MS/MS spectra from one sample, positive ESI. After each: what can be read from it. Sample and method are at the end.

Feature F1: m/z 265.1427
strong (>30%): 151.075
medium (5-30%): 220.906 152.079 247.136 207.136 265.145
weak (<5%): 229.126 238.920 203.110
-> Tentatively Gamma-CEHC, Cc1c(O)cc2c(c1C)OC(C)(CCC(=O)O)CC2 (C15H20O4, [M+H]+). It comes off at 214 s.
Candidates for C15H20O4 [M+H]+, with the chance of each: Gamma-CEHC, Cc1c(O)cc2c(c1C)OC(C)(CCC(=O)O)CC2 0.53 | Cc1cc(O)c(C)c2c1OC(C)(CCC(=O)O)CC2 0.19 | Cc1cc2c(c(C)c1O)CC(CC(=O)O)C(C)(C)O2 0.14 | Cc1cc2c(c(C)c1O)CCC(C)(CCC(=O)O)O2 0.05 | none of these 0.09
Assigned peaks: 265.145 = C15H21O4+ (precursor) | 151.075 = C9H11O2+

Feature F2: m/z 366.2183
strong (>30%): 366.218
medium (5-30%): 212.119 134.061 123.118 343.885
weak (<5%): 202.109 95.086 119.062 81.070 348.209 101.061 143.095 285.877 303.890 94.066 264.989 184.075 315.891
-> C22H28N3O2+; most likely C22H27N3O2 as [M+H]+. No structure assigned. It comes off at 215 s.
Candidates for C22H27N3O2 [M+H]+, with the chance of each: CC(=O)CCCCCCC(=O)NC(=Nc1ccccc1)Nc1ccccc1 (in silico) 0.18 | none of these 0.82
Assigned peaks: 366.218 = C22H28N3O2+ (precursor) | 348.209 = C22H26N3O+ | 212.119 = C13H14N3+ | 202.109 = C12H14N2O+• | 184.075 = C12H10NO+ | 119.062 = C7H7N2+ | 101.061 = C5H9O2+ | 95.086 = C7H11+ | 94.066 = C6H8N+ | 81.070 = C6H9+

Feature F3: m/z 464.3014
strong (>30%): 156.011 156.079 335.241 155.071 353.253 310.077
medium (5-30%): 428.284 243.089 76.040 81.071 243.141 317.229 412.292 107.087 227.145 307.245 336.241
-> C26H42NO6+; most likely C26H41NO6 as [M+H]+. No structure assigned. This scan alone may not settle the call. It comes off at 213 s.
Candidates for C26H41NO6 [M+H]+, with the chance of each: CC(CCC(=O)NCC(=O)O)C1CCC2C3C(O)CC4CC(O)CCC4(C)C3CC(=O)C12C (in silico) 0.12 | none of these 0.88
Assigned peaks: 353.253 = C20H35NO4+• | 335.241 = C17H35O6+ | 243.089 = C14H13NO3+• | 155.071 = C8H11O3+ | 107.087 = C8H11+ | 81.071 = C6H9+ | 76.040 = C2H6NO2+

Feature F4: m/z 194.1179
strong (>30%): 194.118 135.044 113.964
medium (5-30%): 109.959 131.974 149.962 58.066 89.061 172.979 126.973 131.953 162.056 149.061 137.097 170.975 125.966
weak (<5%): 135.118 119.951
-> Tentative composition C11H16NO2+. It comes off at 214 s.

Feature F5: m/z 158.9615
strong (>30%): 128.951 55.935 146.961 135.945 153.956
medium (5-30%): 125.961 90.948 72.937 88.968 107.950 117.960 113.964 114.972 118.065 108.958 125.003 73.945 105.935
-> Reads as inorganic or metal-containing ion. It comes off at 214 s.

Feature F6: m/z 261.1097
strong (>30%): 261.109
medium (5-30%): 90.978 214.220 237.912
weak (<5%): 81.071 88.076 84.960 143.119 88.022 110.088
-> Reads as inorganic or metal-containing ion. This scan alone may not settle the call. It comes off at 214 s.

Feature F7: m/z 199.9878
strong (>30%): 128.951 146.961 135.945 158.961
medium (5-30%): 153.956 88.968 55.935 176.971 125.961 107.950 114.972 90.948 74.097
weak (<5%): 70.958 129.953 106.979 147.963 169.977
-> Reads as inorganic or metal-containing ion. It comes off at 213 s.

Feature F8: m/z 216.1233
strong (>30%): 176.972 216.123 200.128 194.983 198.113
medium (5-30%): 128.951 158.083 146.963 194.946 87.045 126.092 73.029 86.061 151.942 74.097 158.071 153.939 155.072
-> Tentative composition C10H18NO4+. The call may need more than this one scan. Much of the strong signal is not assigned to this ion. It comes off at 217 s.

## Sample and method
Organism: Homo sapiens
Mass spectrometer: Q Exactive
Study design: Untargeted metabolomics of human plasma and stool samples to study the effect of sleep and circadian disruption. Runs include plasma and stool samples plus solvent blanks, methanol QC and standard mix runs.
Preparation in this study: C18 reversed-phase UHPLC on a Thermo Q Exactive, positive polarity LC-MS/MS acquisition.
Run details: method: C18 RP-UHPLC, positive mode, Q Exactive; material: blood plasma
Data set: ONR HumanStudy
Keywords: Sleep
